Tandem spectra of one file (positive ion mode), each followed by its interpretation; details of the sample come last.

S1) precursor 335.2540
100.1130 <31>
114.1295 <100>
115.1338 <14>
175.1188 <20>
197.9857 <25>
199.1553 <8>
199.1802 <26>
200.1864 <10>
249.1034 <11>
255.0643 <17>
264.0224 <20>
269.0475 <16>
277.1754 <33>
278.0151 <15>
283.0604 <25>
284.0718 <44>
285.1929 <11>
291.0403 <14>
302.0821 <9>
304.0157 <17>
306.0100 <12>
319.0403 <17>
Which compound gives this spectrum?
Low-mass fragments fit 100.1130 C6H14N+. Elutes at 3.5 min.

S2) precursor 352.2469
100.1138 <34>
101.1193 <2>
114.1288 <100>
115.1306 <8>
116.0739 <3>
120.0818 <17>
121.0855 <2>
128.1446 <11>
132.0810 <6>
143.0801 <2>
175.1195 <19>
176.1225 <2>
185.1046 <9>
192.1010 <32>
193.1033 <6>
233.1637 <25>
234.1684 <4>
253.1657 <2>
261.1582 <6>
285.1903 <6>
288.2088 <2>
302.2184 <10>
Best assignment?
Best ion formula, uncertain: C20H34NO4+. This scan alone may not settle the call. Confidence 0.73. Elutes at 3.5 min.

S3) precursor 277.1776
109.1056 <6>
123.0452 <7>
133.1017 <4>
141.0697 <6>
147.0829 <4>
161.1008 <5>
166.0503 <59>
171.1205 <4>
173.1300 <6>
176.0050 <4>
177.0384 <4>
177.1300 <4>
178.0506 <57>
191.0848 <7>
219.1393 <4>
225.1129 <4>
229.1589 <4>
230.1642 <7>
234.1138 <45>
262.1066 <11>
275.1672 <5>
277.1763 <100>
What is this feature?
Unknown. Elutes at 3.5 min.

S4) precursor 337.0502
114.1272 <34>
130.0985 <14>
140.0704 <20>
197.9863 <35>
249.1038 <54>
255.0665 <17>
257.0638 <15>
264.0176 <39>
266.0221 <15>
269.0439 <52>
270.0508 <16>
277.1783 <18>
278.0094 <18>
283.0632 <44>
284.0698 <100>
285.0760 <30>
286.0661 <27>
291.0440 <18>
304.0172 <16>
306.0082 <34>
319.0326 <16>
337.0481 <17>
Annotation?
The ion is C16H15Cl2N2O2+. This scan alone may not settle the call. Elutes at 3.5 min.

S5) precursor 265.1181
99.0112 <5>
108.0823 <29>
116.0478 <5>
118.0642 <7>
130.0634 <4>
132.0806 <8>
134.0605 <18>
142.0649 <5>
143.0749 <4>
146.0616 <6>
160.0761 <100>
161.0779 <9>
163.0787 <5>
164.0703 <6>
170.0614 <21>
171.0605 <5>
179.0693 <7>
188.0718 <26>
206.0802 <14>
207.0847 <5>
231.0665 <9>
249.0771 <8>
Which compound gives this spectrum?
Best ion formula, uncertain: C13H17N2O4+. Confidence 0.51. Elutes at 3.5 min.
Peak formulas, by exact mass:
  188.0718: C11H10NO2+ loss of C2H7NO2
  164.0703: C9H10NO2+
  160.0761: C10H10NO+
  142.0649: C10H8N+
  134.0605: C8H8NO+
  132.0806: C9H10N+

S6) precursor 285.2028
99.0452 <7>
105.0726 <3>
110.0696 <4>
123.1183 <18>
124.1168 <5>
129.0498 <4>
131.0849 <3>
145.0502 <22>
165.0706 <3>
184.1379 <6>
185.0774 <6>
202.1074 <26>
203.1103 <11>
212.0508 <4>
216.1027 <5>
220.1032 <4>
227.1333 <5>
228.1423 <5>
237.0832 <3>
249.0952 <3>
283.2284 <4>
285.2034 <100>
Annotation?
Unknown. Elutes at 3.5 min.

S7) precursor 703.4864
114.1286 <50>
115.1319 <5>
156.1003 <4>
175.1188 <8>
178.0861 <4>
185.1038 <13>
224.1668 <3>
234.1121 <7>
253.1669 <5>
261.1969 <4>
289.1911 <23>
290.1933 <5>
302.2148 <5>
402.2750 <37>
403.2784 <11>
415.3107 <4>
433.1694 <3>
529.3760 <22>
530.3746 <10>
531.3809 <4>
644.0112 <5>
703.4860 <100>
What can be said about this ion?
Best ion formula, uncertain: C36H63N8O6+. Confidence 0.67. Elutes at 3.5 min.
Possible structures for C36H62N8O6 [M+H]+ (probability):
  CCC(C)C(C(=O)NC(CCCN=C(N)N)C(=O)O)N(C)C(=O)C(CC(C)C)NC(=O)C(Cc1ccccc1)NC(=O)C(CC(C)C)N(C)C: 0.16
  not listed: 0.84
Peak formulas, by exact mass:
  703.4860: C36H63N8O6+ (precursor)
  529.3760: C30H49N4O4+
  402.2750: C23H36N3O3+
  289.1911: C17H25N2O2+
  261.1969: C16H25N2O+
  253.1669: C12H21N4O2+
  234.1121: C13H16NO3+
  185.1038: C7H13N4O2+
  178.0861: C10H12NO2+
  175.1188: C6H15N4O2+
  114.1286: C7H16N+

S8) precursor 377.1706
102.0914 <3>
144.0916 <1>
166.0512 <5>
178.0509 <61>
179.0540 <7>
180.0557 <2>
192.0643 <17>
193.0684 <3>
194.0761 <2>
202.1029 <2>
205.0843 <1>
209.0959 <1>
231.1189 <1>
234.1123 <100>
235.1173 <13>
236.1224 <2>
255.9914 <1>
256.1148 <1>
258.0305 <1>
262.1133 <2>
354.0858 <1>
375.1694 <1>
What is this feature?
Likely formula C19H24N2O6 ([M+H]+, ion C19H25N2O6+). Confidence 0.84. Elutes at 3.5 min.
Possible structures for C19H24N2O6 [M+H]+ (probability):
  CC(C)CC(C(=O)N1CCCC1C(=O)O)N1Cc2c(O)cc(O)cc2C1=O (in silico): 0.18
  not listed: 0.82
Peak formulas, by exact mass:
  234.1123: C13H16NO3+
  178.0509: C9H8NO3+

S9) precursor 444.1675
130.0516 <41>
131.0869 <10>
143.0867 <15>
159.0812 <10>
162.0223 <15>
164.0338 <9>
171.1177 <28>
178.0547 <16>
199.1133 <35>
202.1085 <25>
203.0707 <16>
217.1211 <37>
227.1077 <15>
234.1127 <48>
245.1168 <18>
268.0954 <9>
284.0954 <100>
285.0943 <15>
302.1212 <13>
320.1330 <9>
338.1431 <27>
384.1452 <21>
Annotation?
Best ion formula, uncertain: C20H30NO8S+. Confidence 0.51. Elutes at 3.6 min.
Peak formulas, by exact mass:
  338.1431: C17H24NO4S+
  302.1212: C17H20NO2S+
  285.0943: C17H17O2S+
  284.0954: C13H18NO4S+
  245.1168: C15H17O3+
  234.1127: C13H16NO3+
  227.1077: C15H15O2+
  203.0707: C12H11O3+
  202.1085: C9H16NO4+
  171.1177: C13H15+
  164.0338: C8H6NO3+
  162.0223: C5H8NO3S+
  159.0812: C11H11O+
  143.0867: C11H11+

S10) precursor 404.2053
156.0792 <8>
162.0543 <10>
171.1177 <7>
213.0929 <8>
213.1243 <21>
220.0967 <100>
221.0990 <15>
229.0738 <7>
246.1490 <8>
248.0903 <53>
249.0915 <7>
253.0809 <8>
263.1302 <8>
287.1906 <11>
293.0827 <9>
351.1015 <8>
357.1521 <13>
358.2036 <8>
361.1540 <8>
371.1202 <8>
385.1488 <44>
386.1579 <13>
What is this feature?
Best ion formula, uncertain: C22H30NO6+. This scan alone may not settle the call. Elutes at 3.6 min.

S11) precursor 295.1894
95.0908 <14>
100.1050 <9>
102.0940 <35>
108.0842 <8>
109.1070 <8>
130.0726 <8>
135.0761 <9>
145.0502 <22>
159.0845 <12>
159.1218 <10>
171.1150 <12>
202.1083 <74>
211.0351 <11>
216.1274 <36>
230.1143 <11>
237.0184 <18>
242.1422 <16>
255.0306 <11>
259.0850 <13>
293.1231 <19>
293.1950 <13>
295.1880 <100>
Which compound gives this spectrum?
No confident match or formula. Elutes at 3.6 min.

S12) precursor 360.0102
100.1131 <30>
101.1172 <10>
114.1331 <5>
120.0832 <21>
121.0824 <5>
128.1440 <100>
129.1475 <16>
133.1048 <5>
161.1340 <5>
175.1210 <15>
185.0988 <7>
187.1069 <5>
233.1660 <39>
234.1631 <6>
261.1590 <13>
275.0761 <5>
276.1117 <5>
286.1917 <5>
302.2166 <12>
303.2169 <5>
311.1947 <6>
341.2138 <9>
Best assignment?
Low-mass fragments fit 128.1440 C8H18N+, 100.1131 C6H14N+. Elutes at 3.6 min.

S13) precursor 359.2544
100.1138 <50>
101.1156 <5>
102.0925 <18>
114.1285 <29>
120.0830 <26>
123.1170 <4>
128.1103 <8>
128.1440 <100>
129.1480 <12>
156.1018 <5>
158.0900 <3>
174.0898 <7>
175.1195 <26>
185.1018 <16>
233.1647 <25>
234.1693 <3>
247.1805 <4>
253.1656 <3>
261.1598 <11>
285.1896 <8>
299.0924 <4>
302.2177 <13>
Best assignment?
Low-mass fragments fit 128.1440 C8H18N+, 114.1285 C7H16N+. Elutes at 3.7 min.

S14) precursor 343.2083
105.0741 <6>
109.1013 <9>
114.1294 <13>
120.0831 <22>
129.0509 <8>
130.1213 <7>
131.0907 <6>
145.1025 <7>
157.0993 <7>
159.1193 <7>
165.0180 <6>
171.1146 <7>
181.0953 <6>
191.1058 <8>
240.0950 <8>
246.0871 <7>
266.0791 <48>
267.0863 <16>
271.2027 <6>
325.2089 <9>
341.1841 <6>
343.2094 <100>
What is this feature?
Best ion formula, uncertain: C16H32NaO6+. This scan alone may not settle the call. Much of the strong signal is not assigned to this ion. Elutes at 3.7 min.

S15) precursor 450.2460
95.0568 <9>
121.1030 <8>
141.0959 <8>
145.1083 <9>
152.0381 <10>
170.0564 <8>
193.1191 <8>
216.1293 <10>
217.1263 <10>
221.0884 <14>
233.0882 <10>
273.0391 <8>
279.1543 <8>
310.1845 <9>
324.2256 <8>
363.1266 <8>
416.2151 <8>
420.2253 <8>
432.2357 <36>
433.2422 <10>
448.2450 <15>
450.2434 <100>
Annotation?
Neutral losses: H2O to 432.2357. Low-mass fragments fit 145.1083 C5H13N4O+. Elutes at 3.7 min.

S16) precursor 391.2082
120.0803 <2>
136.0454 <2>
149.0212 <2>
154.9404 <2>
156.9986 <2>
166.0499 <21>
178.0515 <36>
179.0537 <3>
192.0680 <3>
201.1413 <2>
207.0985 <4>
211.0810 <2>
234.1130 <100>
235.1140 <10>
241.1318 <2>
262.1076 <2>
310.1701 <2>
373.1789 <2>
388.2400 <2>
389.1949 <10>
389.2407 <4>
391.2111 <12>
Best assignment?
Best ion formula, uncertain: C20H32NaO6+. This scan alone may not settle the call. Much of the strong signal is not assigned to this ion. Elutes at 3.8 min.

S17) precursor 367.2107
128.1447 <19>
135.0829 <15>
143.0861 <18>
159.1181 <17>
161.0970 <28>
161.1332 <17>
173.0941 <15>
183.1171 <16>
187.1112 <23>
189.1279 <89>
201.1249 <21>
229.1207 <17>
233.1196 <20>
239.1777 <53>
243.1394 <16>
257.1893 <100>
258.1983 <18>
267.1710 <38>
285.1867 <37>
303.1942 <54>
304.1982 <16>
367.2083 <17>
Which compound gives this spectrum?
The ion is C20H31O6+. This scan alone may not settle the call. Elutes at 3.9 min.

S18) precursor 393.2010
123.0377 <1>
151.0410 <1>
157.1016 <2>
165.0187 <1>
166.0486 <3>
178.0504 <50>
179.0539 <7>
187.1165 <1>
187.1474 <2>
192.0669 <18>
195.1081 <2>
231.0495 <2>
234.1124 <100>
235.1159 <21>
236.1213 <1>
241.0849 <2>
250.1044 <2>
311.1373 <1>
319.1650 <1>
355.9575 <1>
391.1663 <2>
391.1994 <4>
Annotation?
Best ion formula, uncertain: C20H29N2O6+. Confidence 0.66. Elutes at 4.0 min.
Peak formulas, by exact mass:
  234.1124: C13H16NO3+
  192.0669: C10H10NO3+
  178.0504: C9H8NO3+

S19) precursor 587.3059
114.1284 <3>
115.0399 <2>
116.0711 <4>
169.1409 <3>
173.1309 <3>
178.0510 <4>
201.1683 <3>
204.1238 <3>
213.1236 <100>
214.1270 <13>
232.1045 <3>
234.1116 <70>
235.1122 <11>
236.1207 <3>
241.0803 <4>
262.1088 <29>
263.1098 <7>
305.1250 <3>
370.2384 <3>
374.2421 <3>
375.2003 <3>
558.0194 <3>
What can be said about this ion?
Likely formula C30H42N4O8 ([M+H]+, ion C30H43N4O8+). Another ion of the same compound would help confirm this. Confidence 0.78. Elutes at 4.0 min.
Peak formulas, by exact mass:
  262.1088: C14H16NO4+
  213.1236: C10H17N2O3+

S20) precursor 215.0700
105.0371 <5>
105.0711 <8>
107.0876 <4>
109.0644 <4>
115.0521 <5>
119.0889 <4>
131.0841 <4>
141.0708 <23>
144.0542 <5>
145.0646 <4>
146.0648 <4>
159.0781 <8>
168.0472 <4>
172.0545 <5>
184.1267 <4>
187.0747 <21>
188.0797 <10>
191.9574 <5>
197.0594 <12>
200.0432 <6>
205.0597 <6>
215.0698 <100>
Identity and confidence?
Likely formula C13H10O3 ([M+H]+, ion C13H11O3+). Elutes at 4.0 min.

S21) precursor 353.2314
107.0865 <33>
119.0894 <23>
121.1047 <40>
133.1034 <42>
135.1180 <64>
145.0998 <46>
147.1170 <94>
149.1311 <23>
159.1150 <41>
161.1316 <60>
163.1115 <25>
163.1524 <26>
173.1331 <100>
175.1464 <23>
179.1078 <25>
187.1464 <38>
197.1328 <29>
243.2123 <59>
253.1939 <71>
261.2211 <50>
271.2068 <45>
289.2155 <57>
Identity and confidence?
The ion is C20H33O5+. This scan alone may not settle the call. Elutes at 4.1 min.

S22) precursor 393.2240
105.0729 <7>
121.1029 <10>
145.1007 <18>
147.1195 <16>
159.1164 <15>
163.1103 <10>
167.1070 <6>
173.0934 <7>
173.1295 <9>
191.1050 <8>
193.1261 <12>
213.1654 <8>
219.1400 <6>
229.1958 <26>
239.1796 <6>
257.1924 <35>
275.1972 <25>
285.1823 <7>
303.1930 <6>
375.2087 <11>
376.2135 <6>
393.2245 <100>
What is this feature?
Likely formula C20H34O6 ([M+Na]+, ion C20H34NaO6+). Confidence 0.77. Elutes at 4.1 min.
Possible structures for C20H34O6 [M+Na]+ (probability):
  grayanotoxin III, CC1(O)CC23CC(O)C4(O)C(CC(O)C4(C)C)C(C)(O)C2CCC1C3O: 0.18
  CC1(O)CC23CC1CCC2C(C)(O)C1CC(O)C(C)(C)C1(O)C(O)C3O: 0.04
  CC1(O)C2CCC3(O)CC2(CC(O)C2(O)C1CC(O)C2(C)C)CC3(C)O: 0.04
  CC1CCC2C(C)(CO)C(O)CCC2(C)C12CCC(CO)(CC(=O)O)O2: 0.03
  not listed: 0.71
Peak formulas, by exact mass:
  393.2245: C20H34NaO6+ (precursor)
  303.1930: C17H28NaO3+ loss of C3H6O3
  285.1823: C17H26NaO2+
  275.1972: C16H28NaO2+
  239.1796: C18H23+
  229.1958: C17H25+
  191.1050: C10H16NaO2+
  173.0934: C10H14NaO+
  167.1070: C10H15O2+
  163.1103: C9H16NaO+
  159.1164: C12H15+
  145.1007: C11H13+

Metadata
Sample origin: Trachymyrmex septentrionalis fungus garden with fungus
Mass spectrometer: maXis
Run details: material: fungus garden; strain: JKS1884; method: C18 reverse phase, ESI positive, maXis Q-TOF; extract: dichloromethane-methanol 2:1
Data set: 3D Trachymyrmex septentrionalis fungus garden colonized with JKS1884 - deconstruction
